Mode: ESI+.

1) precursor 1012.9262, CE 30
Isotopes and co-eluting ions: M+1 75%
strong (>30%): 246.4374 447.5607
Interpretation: Tentative composition C65H122NO6+. A better scan would help confirm this. Much of the strong signal is not assigned to this ion. It comes off at 1278 s.

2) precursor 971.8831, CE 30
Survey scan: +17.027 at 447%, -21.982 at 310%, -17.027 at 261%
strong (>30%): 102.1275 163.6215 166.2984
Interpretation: The ion is C62H116NO6+. The selected precursor is its M+1 isotope peak. It comes off at 1278 s.

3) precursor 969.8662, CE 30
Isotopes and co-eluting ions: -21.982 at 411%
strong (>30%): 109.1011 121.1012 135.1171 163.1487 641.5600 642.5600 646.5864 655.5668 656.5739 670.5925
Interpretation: Tentative composition C62H114NO6+. It comes off at 1278 s.

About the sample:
Mass spectrometer: Thermo Orbitrap ID-X Tribrid
Study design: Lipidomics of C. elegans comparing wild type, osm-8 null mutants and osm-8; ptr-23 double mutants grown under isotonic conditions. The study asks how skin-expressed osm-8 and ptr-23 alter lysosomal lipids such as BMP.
Run details: method: positive mode lipidomics, C18; run type: pooled QC; material: Worms; chromatography: Reversed phase; Thermo Accucore Vanquish C18+ UHPLC (100 x 2.1mm, 1.5um)
Data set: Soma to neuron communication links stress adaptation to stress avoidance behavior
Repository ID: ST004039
